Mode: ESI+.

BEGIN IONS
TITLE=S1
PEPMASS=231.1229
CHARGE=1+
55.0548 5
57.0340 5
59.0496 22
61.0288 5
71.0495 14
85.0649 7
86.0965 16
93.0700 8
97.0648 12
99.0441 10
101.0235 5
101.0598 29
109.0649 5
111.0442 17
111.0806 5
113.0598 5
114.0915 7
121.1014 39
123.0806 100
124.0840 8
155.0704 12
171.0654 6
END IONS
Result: Fragments with one fitting formula: 114.0915 C6H12NO+, 93.0700 C7H9+, 86.0965 C5H12N+, 71.0495 C4H7O+, 61.0288 C2H5O2+, 59.0496 C3H7O+. Possible markers: 86.0965 (leucine or isoleucine immonium). Retention 148 s.

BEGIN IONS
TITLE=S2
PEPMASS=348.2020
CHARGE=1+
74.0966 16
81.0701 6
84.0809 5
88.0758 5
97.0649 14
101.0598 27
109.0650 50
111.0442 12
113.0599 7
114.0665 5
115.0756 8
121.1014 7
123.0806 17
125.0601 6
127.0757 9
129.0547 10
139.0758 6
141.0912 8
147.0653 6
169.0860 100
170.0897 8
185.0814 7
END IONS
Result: Likely formula C16H26O7 ([M+NH4]+, ion C16H30NO7+). Confidence 0.79. Retention 147 s.
Assigned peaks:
  81.0701 = C6H9+
  97.0649 = C6H9O+
  101.0598 = C5H9O2+
  109.0650 = C7H9O+
  111.0442 = C6H7O2+
  113.0599 = C6H9O2+
  115.0756 = C6H11O2+
  125.0601 = C7H9O2+
  127.0757 = C7H11O2+
  129.0547 = C6H9O3+
  139.0758 = C8H11O2+
  141.0912 = C8H13O2+
  147.0653 = C6H11O4+
  169.0860 = C9H13O3+
  185.0814 = C9H13O4+

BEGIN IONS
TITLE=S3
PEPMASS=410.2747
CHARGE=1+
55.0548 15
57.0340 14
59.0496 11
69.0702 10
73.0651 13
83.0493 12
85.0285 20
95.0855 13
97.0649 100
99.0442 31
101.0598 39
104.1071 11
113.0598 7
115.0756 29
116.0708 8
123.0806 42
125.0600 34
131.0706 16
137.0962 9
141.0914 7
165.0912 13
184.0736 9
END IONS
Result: Likely formula C19H36O8 ([M+NH4]+, ion C19H40NO8+). Confidence 0.81. Retention 153 s.
Assigned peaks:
  55.0548 = C4H7+
  57.0340 = C3H5O+
  59.0496 = C3H7O+
  69.0702 = C5H9+
  73.0651 = C4H9O+
  83.0493 = C5H7O+
  85.0285 = C4H5O2+
  95.0855 = C7H11+
  97.0649 = C6H9O+
  99.0442 = C5H7O2+
  101.0598 = C5H9O2+
  113.0598 = C6H9O2+
  115.0756 = C6H11O2+
  125.0600 = C7H9O2+
  131.0706 = C6H11O3+
  137.0962 = C9H13O+
  141.0914 = C8H13O2+
  165.0912 = C10H13O2+

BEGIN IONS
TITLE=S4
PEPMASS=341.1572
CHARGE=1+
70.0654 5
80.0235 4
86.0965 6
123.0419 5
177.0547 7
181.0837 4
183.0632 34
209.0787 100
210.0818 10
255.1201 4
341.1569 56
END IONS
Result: Likely formula C15H26O7 ([M+Na]+, ion C15H26NaO7+). Confidence 0.80. Retention 141 s.
Assigned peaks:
  123.0419 = C5H8NaO2+
  177.0547 = C10H9O3+
  181.0837 = C8H14NaO3+
  183.0632 = C7H12NaO4+
  209.0787 = C9H14NaO4+
  255.1201 = C11H20NaO5+
  341.1569 = C15H26NaO7+ precursor

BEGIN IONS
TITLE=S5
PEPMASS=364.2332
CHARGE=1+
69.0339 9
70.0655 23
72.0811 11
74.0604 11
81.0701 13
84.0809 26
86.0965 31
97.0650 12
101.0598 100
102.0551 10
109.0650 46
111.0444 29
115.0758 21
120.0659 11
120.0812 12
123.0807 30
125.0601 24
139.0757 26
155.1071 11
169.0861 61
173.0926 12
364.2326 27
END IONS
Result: The ion is C17H34NO7+. This scan alone may not settle the call. Confidence 0.96. Retention 129 s.
Assigned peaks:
  69.0339 = C4H5O+
  81.0701 = C6H9+
  97.0650 = C6H9O+
  101.0598 = C5H9O2+
  109.0650 = C7H9O+
  111.0444 = C6H7O2+
  115.0758 = C6H11O2+
  125.0601 = C7H9O2+
  139.0757 = C8H11O2+
  155.1071 = C9H15O2+
  169.0861 = C9H13O3+
  364.2326 = C17H34NO7+ precursor

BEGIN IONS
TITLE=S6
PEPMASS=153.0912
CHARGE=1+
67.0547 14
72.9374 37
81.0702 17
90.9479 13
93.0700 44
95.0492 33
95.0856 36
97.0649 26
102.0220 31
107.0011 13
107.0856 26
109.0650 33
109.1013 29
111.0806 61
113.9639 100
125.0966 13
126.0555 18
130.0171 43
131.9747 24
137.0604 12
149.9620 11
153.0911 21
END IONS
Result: Likely formula C9H12O2 ([M+H]+, ion C9H13O2+). Confidence 0.79. Retention 133 s.
Assigned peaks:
  67.0547 = C5H7+
  81.0702 = C6H9+
  93.0700 = C7H9+
  95.0492 = C6H7O+
  95.0856 = C7H11+
  97.0649 = C6H9O+
  107.0856 = C8H11+
  109.0650 = C7H9O+
  109.1013 = C8H13+
  111.0806 = C7H11O+
  125.0966 = C8H13O+
  137.0604 = C8H9O2+
  153.0911 = C9H13O2+ precursor

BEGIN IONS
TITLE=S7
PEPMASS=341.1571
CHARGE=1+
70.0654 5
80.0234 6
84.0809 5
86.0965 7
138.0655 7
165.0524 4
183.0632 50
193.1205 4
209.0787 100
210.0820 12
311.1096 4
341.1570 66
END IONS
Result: Likely formula C15H26O7 ([M+Na]+, ion C15H26NaO7+). Confidence 0.79. Retention 130 s.
Assigned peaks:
  165.0524 = C7H10NaO3+
  183.0632 = C7H12NaO4+
  193.1205 = C10H18NaO2+
  209.0787 = C9H14NaO4+
  311.1096 = C13H20NaO7+
  341.1570 = C15H26NaO7+ precursor

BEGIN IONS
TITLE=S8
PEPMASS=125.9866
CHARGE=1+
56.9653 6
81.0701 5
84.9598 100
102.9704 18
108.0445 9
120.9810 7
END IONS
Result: Probably not a sample metabolite as such: calcium adduct ion, CaC3H4NO2+. Confidence 0.65. Retention 142 s.

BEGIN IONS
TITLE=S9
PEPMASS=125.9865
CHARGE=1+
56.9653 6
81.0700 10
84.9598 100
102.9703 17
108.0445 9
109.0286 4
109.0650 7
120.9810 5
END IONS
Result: Probably not a sample metabolite as such: calcium adduct ion, CaC3H4NO2+. Confidence 0.65. Retention 131 s.

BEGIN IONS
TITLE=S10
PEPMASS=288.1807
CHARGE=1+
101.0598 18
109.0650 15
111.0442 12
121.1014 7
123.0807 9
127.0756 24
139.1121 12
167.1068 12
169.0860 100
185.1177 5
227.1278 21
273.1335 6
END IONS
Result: Likely formula C14H22O5 ([M+NH4]+, ion C14H26NO5+). Confidence 0.76. Retention 143 s.
Assigned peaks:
  101.0598 = C5H9O2+
  109.0650 = C7H9O+
  111.0442 = C6H7O2+
  127.0756 = C7H11O2+
  139.1121 = C9H15O+
  167.1068 = C10H15O2+
  169.0860 = C9H13O3+
  185.1177 = C10H17O3+
  227.1278 = C12H19O4+

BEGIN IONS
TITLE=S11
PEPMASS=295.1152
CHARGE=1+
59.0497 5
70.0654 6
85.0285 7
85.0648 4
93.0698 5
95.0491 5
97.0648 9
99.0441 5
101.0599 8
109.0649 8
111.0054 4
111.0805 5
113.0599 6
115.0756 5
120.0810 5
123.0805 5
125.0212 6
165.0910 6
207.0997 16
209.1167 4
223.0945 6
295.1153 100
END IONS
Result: Fragments with one fitting formula: 120.0810 C8H10N+, 115.0756 C6H11O2+, 113.0599 C6H9O2+, 101.0599 C5H9O2+, 93.0698 C7H9+, 85.0285 C4H5O2+, 70.0654 C4H8N+, 59.0497 C3H7O+. Possible markers: 120.0810 (phenylalanine immonium), 70.0654 (proline immonium). Retention 132 s.

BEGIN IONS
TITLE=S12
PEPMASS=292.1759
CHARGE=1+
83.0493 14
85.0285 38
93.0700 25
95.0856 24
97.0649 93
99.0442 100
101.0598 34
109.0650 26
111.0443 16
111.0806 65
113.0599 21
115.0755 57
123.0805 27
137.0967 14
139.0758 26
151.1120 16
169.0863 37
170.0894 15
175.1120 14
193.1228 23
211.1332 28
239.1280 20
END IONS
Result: Ion formula probably C13H26NO6+. Confidence 0.58. Retention 135 s.
Assigned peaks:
  83.0493 = C5H7O+
  85.0285 = C4H5O2+
  93.0700 = C7H9+
  95.0856 = C7H11+
  97.0649 = C6H9O+
  99.0442 = C5H7O2+
  101.0598 = C5H9O2+
  109.0650 = C7H9O+
  111.0443 = C6H7O2+
  111.0806 = C7H11O+
  113.0599 = C6H9O2+
  115.0755 = C6H11O2+
  137.0967 = C9H13O+
  139.0758 = C8H11O2+
  151.1120 = C10H15O+
  175.1120 = C12H15O+
  193.1228 = C12H17O2+
  211.1332 = C12H19O3+
  239.1280 = C13H19O4+

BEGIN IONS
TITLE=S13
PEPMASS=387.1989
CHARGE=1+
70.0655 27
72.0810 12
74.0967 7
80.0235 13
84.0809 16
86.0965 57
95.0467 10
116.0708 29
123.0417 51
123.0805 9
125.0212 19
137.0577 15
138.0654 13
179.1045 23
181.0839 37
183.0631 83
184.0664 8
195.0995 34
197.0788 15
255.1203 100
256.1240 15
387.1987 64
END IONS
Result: Fragments with one fitting formula: 116.0708 C5H10NO2+, 86.0965 C5H12N+, 84.0809 C5H10N+, 74.0967 C4H12N+, 72.0810 C4H10N+, 70.0655 C4H8N+. Possible markers: 86.0965 (leucine or isoleucine immonium), 84.0809 (lysine or pipecolate immonium), 70.0655 (proline immonium). Retention 154 s.

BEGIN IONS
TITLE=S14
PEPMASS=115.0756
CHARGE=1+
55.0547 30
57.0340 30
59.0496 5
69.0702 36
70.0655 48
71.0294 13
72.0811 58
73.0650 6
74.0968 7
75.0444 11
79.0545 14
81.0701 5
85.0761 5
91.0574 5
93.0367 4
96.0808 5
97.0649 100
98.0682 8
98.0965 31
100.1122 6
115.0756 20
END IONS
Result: Mass differences fit H2O to 97.0649, 2 H2O to 79.0545, CH2O2 to 69.0702, C2H4O2 to 55.0547. Fragments with one fitting formula: 85.0761 C4H9N2+, 75.0444 C3H7O2+, 73.0650 C4H9O+, 70.0655 C4H8N+, 69.0702 C5H9+, 57.0340 C3H5O+, 55.0547 C4H7+. Possible markers: 70.0655 (proline immonium). Retention 137 s.

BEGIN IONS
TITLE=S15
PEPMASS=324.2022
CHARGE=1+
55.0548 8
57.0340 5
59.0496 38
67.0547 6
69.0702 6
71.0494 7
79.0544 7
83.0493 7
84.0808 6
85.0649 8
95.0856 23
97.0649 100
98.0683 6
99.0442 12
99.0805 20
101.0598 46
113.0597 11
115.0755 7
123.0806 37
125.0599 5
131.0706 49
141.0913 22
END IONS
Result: Likely formula C14H26O7 ([M+NH4]+, ion C14H30NO7+). Confidence 0.90. Retention 141 s.
Assigned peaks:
  55.0548 = C4H7+
  57.0340 = C3H5O+
  59.0496 = C3H7O+
  67.0547 = C5H7+
  69.0702 = C5H9+
  71.0494 = C4H7O+
  79.0544 = C6H7+
  83.0493 = C5H7O+
  85.0649 = C5H9O+
  95.0856 = C7H11+
  97.0649 = C6H9O+
  99.0442 = C5H7O2+
  99.0805 = C6H11O+
  101.0598 = C5H9O2+
  113.0597 = C6H9O2+
  115.0755 = C6H11O2+
  125.0599 = C7H9O2+
  131.0706 = C6H11O3+
  141.0913 = C8H13O2+

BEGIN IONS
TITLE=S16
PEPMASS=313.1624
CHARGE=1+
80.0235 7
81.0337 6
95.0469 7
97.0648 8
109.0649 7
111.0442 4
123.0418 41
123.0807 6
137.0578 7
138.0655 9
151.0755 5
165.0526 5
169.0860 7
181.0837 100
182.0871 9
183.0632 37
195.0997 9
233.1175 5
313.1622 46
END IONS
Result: Likely formula C14H26O6 ([M+Na]+, ion C14H26NaO6+). Confidence 0.85. Retention 153 s.
Assigned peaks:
  81.0337 = C5H5O+
  95.0469 = C4H8NaO+
  97.0648 = C6H9O+
  109.0649 = C7H9O+
  111.0442 = C6H7O2+
  123.0418 = C5H8NaO2+
  137.0578 = C6H10NaO2+
  151.0755 = C9H11O2+
  165.0526 = C7H10NaO3+
  169.0860 = C9H13O3+
  181.0837 = C8H14NaO3+
  183.0632 = C7H12NaO4+
  195.0997 = C9H16NaO3+
  313.1622 = C14H26NaO6+ precursor

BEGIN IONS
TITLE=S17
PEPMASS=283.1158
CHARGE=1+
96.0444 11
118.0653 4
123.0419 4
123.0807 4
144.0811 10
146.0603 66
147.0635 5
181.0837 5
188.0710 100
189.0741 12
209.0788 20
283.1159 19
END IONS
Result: Likely formula C12H20O6 ([M+Na]+, ion C12H20NaO6+). Some main peaks are unassigned, so the spectrum may be mixed. Retention 138 s.

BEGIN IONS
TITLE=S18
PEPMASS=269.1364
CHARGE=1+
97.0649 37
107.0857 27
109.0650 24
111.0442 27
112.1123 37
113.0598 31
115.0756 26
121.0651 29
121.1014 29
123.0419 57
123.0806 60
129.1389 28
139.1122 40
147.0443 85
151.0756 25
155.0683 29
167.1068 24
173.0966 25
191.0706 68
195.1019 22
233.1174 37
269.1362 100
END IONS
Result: Fragments with one fitting formula: 139.1122 C9H15O+, 129.1389 C7H17N2+, 115.0756 C6H11O2+, 112.1123 C7H14N+, 107.0857 C8H11+. Retention 152 s.

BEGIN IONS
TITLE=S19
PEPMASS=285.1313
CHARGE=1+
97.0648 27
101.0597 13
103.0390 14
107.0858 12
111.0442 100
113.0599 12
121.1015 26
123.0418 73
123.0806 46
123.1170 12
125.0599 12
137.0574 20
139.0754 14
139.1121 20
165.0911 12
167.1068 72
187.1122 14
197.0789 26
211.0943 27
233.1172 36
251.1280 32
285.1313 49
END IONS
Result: Ion formula probably C12H22NaO6+. Another ion of the same compound would help confirm this. Confidence 0.60. Retention 154 s.
Assigned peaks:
  97.0648 = C6H9O+
  101.0597 = C5H9O2+
  103.0390 = C4H7O3+
  107.0858 = C8H11+
  111.0442 = C6H7O2+
  113.0599 = C6H9O2+
  123.0418 = C5H8NaO2+
  123.1170 = C9H15+
  125.0599 = C7H9O2+
  137.0574 = C6H10NaO2+
  139.0754 = C8H11O2+
  139.1121 = C9H15O+
  165.0911 = C10H13O2+
  167.1068 = C10H15O2+
  197.0789 = C8H14NaO4+
  211.0943 = C9H16NaO4+
  285.1313 = C12H22NaO6+ precursor

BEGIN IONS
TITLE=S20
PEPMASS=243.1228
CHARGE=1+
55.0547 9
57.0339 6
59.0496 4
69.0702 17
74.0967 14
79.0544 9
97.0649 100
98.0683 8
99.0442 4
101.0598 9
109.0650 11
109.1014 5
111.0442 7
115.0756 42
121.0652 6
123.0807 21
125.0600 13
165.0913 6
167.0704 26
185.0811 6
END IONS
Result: Likely formula C12H18O5 ([M+H]+, ion C12H19O5+). Confidence 0.84. Retention 147 s.
Assigned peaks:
  55.0547 = C4H7+
  57.0339 = C3H5O+
  59.0496 = C3H7O+
  69.0702 = C5H9+
  79.0544 = C6H7+
  97.0649 = C6H9O+
  99.0442 = C5H7O2+
  101.0598 = C5H9O2+
  109.0650 = C7H9O+
  109.1014 = C8H13+
  111.0442 = C6H7O2+
  115.0756 = C6H11O2+
  121.0652 = C8H9O+
  125.0600 = C7H9O2+
  165.0913 = C10H13O2+
  167.0704 = C9H11O3+
  185.0811 = C9H13O4+

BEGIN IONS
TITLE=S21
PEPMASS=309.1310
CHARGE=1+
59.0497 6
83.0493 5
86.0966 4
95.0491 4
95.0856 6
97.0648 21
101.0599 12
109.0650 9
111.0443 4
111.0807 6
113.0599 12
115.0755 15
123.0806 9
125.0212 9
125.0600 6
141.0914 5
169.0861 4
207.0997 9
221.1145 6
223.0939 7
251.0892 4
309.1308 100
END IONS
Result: Fragments with one fitting formula: 141.0914 C8H13O2+, 125.0600 C7H9O2+, 111.0807 C7H11O+, 111.0443 C6H7O2+, 101.0599 C5H9O2+, 95.0856 C7H11+, 86.0966 C5H12N+, 83.0493 C5H7O+, 59.0497 C3H7O+. Possible markers: 86.0966 (leucine or isoleucine immonium). Retention 146 s.

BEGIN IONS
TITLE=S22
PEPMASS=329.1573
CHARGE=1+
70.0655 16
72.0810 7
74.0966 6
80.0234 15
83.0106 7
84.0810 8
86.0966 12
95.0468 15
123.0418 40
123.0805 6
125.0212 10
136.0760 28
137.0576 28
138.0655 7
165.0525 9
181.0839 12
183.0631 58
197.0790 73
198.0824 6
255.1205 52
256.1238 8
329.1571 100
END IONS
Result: Fragments with one fitting formula: 138.0655 C6H8N3O+, 136.0760 C8H10NO+, 86.0966 C5H12N+, 84.0810 C5H10N+, 74.0966 C4H12N+, 72.0810 C4H10N+, 70.0655 C4H8N+. Possible markers: 136.0760 (tyrosine immonium), 86.0966 (leucine or isoleucine immonium), 70.0655 (proline immonium). Retention 142 s.

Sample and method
Organism or sample type: Mus musculus
Mass spectrometer: Q Exactive
Study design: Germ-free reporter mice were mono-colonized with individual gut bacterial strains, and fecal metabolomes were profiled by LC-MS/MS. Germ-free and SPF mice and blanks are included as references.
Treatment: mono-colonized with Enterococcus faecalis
Material: feces
Data set: Mono-Colonized GF Reporter Mice
